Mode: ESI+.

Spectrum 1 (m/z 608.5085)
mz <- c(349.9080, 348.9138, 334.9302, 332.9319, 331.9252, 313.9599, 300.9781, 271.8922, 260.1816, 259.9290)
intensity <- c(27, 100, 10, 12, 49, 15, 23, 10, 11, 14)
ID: Likely inorganic or metal-containing ion. Retention 4.4 min.

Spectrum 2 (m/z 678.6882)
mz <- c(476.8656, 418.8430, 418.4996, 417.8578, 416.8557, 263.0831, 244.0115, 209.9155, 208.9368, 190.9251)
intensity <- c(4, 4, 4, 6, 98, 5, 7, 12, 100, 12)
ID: Likely inorganic or metal-containing ion. Retention 8.8 min.

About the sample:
Source: Fungi
Mass spectrometer: amaZon X
Preparation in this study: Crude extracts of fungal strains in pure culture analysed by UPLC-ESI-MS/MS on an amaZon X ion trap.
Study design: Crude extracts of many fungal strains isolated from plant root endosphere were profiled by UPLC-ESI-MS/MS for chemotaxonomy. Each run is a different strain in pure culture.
Sample: setting: root endosphere isolate; material: crude extract of pure fungal culture; method: UPLC-ESI-MS/MS, amaZon X
Project: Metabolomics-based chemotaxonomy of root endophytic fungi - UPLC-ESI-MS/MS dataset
Tags: Endophytes, Fungi
